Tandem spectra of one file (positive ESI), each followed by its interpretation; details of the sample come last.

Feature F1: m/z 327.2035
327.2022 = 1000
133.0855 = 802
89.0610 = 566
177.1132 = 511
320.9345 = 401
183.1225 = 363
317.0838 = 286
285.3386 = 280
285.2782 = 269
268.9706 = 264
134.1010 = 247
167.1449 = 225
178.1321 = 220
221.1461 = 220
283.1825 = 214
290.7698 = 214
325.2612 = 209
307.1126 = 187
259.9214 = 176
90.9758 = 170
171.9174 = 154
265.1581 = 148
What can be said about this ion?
Peaks explained: 177.1132 C8H17O4+, 133.0855 C6H13O3+. [M+H]+ of C14H30O8; best candidate, uncertain: heptaethylene glycol, OCCOCCOCCOCCOCCOCCOCCO. RT = 2.4 min

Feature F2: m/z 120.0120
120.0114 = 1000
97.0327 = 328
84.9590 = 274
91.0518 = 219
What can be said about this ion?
Tentative composition C3H6NO2S+. A better scan would help confirm this. RT = 2.9 min

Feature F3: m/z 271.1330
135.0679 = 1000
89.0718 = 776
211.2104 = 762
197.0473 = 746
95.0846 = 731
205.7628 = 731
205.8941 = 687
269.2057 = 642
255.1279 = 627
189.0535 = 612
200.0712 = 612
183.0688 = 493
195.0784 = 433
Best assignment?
Tentative composition C15H20NaO3+. Another ion of the same compound would help confirm this. Much of the strong signal is not assigned to this ion. RT = 2.9 min

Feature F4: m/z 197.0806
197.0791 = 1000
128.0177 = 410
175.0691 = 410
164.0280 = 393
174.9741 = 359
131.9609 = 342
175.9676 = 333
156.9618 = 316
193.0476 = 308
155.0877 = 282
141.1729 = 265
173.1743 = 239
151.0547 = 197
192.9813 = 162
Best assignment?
The ion is C8H14NaO4+. Another ion of the same compound would help confirm this. Much of the strong signal is not assigned to this ion. RT = 2.8 min

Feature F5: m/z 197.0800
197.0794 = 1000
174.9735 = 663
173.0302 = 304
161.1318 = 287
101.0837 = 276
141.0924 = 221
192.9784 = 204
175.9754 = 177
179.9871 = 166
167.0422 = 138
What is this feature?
Tentative composition C8H14NaO4+. Another ion of the same compound would help confirm this. Much of the strong signal is not assigned to this ion. RT = 2.7 min

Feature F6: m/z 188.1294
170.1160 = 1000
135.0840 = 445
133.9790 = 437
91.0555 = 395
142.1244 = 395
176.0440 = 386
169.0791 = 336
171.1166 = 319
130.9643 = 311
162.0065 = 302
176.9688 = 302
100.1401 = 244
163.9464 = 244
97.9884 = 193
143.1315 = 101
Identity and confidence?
Mass differences fit H2O to 170.1160. Likely formula C9H17NO3 ([M+H]+, ion C9H18NO3+). Much of the strong signal is not assigned to this ion. RT = 2.7 min

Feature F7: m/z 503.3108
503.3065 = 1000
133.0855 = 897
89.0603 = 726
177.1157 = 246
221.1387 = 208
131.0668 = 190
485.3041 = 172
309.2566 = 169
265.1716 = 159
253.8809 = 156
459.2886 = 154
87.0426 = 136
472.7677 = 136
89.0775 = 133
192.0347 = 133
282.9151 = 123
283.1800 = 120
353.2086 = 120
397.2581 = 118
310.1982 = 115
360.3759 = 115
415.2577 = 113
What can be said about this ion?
Fragment formulas: 133.0855 C6H13O3+, 89.0603 C4H9O2+. Likely undecaethylene glycol, OCCOCCOCCOCCOCCOCCOCCOCCOCCOCCOCCO (C22H46O12, [M+H]+). RT = 2.9 min

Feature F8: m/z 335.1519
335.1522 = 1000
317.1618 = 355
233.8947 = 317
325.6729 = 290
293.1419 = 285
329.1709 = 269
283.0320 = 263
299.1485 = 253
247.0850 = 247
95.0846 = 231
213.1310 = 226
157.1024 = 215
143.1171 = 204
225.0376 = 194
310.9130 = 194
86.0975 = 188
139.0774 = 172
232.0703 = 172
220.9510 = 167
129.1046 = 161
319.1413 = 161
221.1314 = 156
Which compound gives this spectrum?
By mass alone: 86.0975 C5H12N+. Often a marker: 86.0975 (leucine or isoleucine immonium); isomers are possible. No confident formula. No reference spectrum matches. RT = 2.6 min

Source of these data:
Source: Homo sapiens
Instrument: maXis
Extract: ethanol-water (1:1)
Material: hand skin swab
Method: C18 reverse phase, ESI positive, maXis
Clinical group: healthy
Title: Trace detection of skin molecules on objects Volunteers 1-11 MS/MS Data
Keywords: proteomics
Accession: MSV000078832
